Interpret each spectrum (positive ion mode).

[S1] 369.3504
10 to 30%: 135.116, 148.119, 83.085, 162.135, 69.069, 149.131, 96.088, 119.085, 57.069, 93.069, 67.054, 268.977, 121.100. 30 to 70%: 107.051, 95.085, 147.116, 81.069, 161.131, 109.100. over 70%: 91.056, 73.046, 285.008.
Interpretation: The ion is C27H45+. A better scan would help confirm this. Much of the strong signal is not assigned to this ion. Eluted at 17.8 min.

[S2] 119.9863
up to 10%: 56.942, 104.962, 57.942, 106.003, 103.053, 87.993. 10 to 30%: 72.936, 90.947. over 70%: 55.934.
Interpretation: Reads as inorganic or metal-containing ion. Eluted at 17.9 min.

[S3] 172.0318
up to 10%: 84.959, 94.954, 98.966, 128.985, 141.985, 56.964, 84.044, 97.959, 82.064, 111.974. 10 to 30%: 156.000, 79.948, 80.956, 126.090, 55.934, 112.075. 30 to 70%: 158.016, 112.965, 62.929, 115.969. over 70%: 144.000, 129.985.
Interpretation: Likely calcium adduct ion: CaC7H13Cl+. Eluted at 17.9 min.

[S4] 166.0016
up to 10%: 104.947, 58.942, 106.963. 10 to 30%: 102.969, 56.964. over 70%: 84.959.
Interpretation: Reads as inorganic or metal-containing ion. Eluted at 18.1 min.

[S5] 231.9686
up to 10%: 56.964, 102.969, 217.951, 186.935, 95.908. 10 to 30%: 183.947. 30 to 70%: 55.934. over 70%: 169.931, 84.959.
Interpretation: Reads as inorganic or metal-containing ion. Eluted at 18.1 min.

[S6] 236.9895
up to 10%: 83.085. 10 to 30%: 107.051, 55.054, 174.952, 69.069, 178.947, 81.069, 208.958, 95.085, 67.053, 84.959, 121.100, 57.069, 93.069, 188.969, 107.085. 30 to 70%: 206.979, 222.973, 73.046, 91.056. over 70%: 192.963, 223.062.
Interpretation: Mass differences fit C2H4 to 208.958, CH2O to 206.979. No confident formula. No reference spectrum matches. Eluted at 18.3 min.

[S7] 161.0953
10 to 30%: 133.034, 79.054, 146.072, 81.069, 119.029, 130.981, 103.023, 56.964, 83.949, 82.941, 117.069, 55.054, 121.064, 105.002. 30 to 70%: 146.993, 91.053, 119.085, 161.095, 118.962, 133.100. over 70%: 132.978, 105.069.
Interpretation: The ion is C11H13O+. Eluted at 18.3 min.

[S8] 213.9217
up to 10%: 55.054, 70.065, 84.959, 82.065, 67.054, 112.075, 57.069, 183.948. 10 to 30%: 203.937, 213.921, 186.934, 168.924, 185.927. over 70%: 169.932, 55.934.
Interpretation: Reads as inorganic or metal-containing ion. Eluted at 18.6 min.

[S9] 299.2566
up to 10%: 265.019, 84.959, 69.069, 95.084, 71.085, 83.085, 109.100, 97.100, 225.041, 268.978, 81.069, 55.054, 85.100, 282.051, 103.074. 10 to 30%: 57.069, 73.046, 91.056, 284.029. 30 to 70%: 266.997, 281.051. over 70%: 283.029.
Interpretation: Tentative composition C18H35O3+. This ion alone may not settle the call. Eluted at 18.7 min.

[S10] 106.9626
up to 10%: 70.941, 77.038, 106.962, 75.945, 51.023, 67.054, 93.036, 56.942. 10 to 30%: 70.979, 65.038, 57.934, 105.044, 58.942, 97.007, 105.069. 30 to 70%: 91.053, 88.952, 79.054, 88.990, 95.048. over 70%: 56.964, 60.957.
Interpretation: Mass differences fit H2O to 88.952, CH2O2 to 60.957. No confident formula. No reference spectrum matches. Eluted at 18.9 min.

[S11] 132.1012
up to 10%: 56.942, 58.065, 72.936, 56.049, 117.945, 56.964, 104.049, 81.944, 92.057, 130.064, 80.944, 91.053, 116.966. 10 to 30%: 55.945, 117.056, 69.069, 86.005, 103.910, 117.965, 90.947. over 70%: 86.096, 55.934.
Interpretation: C6H14NO2+; most likely C6H13NO2 as [M+H]+. No structure assigned. Much of the strong signal is not assigned to this ion. Eluted at 19.7 min.

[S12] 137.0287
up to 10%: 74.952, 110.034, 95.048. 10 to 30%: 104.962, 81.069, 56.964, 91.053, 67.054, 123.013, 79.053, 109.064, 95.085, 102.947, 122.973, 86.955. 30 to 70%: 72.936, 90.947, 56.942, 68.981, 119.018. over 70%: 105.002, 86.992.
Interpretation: Mass differences fit H2O to 119.018, CH4O to 105.002. By mass alone: 91.053 C7H7+. Often a marker: 91.053 (benzyl or tropylium); isomers are possible. No confident formula. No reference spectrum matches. Eluted at 19.7 min.

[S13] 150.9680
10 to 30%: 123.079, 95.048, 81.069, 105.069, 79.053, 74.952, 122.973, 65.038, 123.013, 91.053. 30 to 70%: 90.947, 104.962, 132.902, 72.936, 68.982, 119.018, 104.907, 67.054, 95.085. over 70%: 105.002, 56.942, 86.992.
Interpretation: Likely iron adduct ion: FeC2H7O4+. Eluted at 19.9 min.

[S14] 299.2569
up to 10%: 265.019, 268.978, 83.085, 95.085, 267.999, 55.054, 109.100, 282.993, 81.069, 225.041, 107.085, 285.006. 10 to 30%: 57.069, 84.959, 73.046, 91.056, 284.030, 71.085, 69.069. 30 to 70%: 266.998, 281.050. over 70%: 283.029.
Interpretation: Tentative composition C18H35O3+. This ion alone may not settle the call. Eluted at 20.0 min.

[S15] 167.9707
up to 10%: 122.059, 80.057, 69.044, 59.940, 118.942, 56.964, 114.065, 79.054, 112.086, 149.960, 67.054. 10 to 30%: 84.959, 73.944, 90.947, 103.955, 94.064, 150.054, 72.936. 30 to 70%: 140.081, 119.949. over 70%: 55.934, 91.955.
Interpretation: Reads as inorganic or metal-containing ion. Eluted at 20.1 min.

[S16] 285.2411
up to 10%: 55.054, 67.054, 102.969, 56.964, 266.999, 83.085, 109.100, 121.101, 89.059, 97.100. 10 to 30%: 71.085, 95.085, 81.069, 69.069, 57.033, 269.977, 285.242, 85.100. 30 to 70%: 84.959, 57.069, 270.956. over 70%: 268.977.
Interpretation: The ion is C17H33O3+. Eluted at 20.3 min.

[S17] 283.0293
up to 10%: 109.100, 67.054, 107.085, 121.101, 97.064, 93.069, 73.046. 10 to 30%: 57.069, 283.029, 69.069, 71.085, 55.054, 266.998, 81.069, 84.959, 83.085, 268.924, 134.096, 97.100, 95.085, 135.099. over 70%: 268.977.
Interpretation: By mass alone: 81.069 C6H9+, 71.085 C5H11+, 69.069 C5H9+, 67.054 C5H7+, 57.069 C4H9+, 55.054 C4H7+. No confident formula. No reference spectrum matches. Eluted at 20.3 min.

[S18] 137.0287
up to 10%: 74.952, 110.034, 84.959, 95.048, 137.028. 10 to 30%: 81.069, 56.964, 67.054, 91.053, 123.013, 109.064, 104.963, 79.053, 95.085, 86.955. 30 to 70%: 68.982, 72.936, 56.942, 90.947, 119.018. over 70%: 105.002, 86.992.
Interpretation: Mass differences fit H2O to 119.018, CH4O to 105.002. By mass alone: 91.053 C7H7+. Often a marker: 91.053 (benzyl or tropylium); isomers are possible. No confident formula. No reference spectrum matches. Eluted at 20.6 min.

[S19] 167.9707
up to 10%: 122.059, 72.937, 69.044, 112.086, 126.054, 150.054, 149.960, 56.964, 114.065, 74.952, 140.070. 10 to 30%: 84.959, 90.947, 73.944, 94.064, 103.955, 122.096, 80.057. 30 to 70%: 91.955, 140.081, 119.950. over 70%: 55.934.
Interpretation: Reads as inorganic or metal-containing ion. Eluted at 20.9 min.

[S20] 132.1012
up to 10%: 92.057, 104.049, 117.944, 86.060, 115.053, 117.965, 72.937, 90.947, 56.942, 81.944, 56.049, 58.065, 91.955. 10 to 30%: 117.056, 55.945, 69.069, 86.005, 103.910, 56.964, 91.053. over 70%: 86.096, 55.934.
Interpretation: C6H14NO2+; most likely C6H13NO2 as [M+H]+. No structure assigned. Much of the strong signal is not assigned to this ion. Eluted at 20.9 min.

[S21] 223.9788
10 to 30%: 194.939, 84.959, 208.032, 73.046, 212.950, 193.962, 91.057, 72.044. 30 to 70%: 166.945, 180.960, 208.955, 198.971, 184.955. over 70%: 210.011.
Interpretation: Reads as inorganic or metal-containing ion. Eluted at 21.1 min.

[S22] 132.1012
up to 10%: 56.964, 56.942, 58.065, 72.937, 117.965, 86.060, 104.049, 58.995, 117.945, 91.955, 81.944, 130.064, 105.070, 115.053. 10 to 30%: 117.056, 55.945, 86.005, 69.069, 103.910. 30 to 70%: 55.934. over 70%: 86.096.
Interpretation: C6H14NO2+; most likely C6H13NO2 as [M+H]+. No structure assigned. Eluted at 21.3 min.

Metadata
MS platform: Orbitrap Fusion Lumos
Run type: blank
Method: C18 HSS T3, positive mode
Data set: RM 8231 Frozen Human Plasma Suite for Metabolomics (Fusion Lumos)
